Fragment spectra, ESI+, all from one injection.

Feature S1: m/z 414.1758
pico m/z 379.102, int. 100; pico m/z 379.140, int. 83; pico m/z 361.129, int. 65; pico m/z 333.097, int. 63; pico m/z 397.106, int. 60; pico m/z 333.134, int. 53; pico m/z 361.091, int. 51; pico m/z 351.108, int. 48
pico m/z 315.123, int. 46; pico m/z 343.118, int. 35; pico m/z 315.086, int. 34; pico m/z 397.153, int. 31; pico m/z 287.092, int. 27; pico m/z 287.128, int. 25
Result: Ion C19H28NO9+, likely [M+NH4]+ of C19H24O9; structure open. Estimated probability 0.96. Eluted at 3.1 min.
Peak formulas, by exact mass: 287.092 C16H15O5+ loss of C3H13NO4; 315.086 C17H15O6+ loss of C2H13NO3; 315.123 C18H19O5+ loss of CH9NO4; 333.134 C18H21O6+ loss of CH7NO3; 343.118 C19H19O6+ loss of H9NO3; 351.108 C17H19O8+ loss of C2H9NO; 361.129 C19H21O7+ loss of 2 H2O + NH3; 379.140 C19H23O8+ loss of H2O + NH3

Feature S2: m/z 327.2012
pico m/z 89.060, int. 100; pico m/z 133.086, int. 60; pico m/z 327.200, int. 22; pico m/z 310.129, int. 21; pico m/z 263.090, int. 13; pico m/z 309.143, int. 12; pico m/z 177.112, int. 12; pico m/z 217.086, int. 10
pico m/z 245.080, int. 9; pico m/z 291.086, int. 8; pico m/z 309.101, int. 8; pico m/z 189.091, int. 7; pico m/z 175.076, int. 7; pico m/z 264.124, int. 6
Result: Tentatively heptaethylene glycol, OCCOCCOCCOCCOCCOCCOCCO or a related isomer (C14H30O8, [M+H]+). Estimated probability 0.69. Eluted at 3.3 min.
Structure candidates for C14H30O8 [M+H]+, most likely first: heptaethylene glycol, OCCOCCOCCOCCOCCOCCOCCO, p=0.14; something else, p=0.86
Peak formulas, by exact mass: 89.060 C4H9O2+; 175.076 C11H11O2+ loss of C3H20O6; 177.112 C8H17O4+ loss of C6H14O4; 327.200 precursor

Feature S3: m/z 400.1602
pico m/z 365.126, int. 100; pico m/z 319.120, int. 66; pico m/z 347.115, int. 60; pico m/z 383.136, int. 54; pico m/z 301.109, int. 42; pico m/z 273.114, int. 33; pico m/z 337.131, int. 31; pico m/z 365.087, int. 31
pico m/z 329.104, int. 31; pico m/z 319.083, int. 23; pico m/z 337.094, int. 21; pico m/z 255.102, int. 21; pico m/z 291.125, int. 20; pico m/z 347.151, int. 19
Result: Ion C18H26NO9+, likely [M+NH4]+ of C18H22O9; structure open. Eluted at 3.2 min.

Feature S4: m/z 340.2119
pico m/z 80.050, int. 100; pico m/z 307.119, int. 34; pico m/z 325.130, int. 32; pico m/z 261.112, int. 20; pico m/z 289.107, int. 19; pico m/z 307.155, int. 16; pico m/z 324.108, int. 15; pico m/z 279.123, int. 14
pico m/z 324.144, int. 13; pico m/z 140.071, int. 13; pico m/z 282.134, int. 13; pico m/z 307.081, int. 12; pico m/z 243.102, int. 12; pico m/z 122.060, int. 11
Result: Composition C18H30NO5+; not identified further. Much of the strong signal is not assigned to this ion. Eluted at 3.4 min.

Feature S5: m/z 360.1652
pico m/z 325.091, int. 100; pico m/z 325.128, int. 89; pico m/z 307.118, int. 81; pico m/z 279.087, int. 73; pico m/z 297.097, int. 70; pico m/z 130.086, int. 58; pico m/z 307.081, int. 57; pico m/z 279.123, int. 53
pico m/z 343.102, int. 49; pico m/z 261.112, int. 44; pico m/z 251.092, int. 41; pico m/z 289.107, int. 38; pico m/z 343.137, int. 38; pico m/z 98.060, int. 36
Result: Composition C16H26NO8+; not identified further. Estimated probability 1.00. Eluted at 3.1 min.
Peak formulas, by exact mass: 251.092 C13H15O5+ loss of C3H11NO3; 261.112 C15H17O4+ loss of CH9NO4; 279.087 C14H15O6+ loss of C2H11NO2; 289.107 C16H17O5+ loss of H9NO3; 297.097 C14H17O7+ loss of C2H9NO; 307.118 C16H19O6+ loss of 2 H2O + NH3; 325.128 C16H21O7+ loss of H2O + NH3

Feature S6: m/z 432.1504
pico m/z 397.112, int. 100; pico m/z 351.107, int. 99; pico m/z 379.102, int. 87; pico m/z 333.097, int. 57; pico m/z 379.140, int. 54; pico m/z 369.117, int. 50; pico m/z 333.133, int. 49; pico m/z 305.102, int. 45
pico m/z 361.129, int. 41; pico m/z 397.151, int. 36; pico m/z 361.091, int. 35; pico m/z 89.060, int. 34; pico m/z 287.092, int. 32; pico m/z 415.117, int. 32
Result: Best ion formula, uncertain: C18H26NO11+. Another ion of the same compound would help confirm this. Eluted at 3.1 min.

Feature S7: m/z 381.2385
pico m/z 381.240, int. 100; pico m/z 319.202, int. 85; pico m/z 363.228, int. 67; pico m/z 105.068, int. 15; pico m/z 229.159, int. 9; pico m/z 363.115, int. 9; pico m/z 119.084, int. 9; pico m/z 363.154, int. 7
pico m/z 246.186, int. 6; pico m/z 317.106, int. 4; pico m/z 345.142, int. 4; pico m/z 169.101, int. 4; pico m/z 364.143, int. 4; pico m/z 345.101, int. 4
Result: Best ion formula, uncertain: C20H33N2O5+. Estimated probability 0.52. Eluted at 3.1 min.
Peak formulas, by exact mass: 169.101 C13H13+; 229.159 C16H21O+ loss of C4H12N2O4; 246.186 C16H24NO+ loss of C4H9NO4; 319.202 C18H27N2O3+ loss of C2H6O2; 363.228 C20H31N2O4+ loss of H2O; 381.240 precursor

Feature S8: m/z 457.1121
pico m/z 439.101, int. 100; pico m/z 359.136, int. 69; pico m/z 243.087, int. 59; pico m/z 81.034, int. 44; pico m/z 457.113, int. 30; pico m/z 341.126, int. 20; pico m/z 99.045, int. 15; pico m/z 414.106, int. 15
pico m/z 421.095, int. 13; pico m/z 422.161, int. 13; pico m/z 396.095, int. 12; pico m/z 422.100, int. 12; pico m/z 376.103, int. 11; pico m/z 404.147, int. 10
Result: [M+H]+ of C17H21N4O9P, probably flavin mononucleotide, Cc1cc2nc3c(O)nc(=O)nc-3n(CC(O)C(O)C(O)COP(=O)(O)O)c2cc1C. Likely class: Pteridines and derivatives. Estimated probability 0.85. Eluted at 3.2 min.
Structure candidates for C17H21N4O9P [M+H]+, most likely first: flavin mononucleotide, Cc1cc2nc3c(O)nc(=O)nc-3n(CC(O)C(O)C(O)COP(=O)(O)O)c2cc1C, p=0.85; Cc1cc2nc3c(=O)[nH]c(=O)nc-3n(CC(O)C(OP(=O)(O)O)C(O)CO)c2cc1C, p=0.03; something else, p=0.12
Peak formulas, by exact mass: 81.034 C5H5O+; 99.045 C5H7O2+; 243.087 C11H15O6+; 359.136 C17H19N4O5+ from *CC(O)C(O)C(O)Cn1c2nc(=O)nc(O)c-2nc2cc(C)c(C)cc21; 414.106 C16H21N3O8P+ loss of HNCO; 422.100 C17H19N4O7P+•; 457.113 precursor

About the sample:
Source given for the study: environmental samples
Acquired on: Q Exactive
Preparation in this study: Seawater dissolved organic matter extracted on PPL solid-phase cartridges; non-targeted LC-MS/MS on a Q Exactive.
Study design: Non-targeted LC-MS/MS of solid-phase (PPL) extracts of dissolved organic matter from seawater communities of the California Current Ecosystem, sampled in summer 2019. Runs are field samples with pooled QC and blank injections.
Extract: PPL solid-phase extraction
Material: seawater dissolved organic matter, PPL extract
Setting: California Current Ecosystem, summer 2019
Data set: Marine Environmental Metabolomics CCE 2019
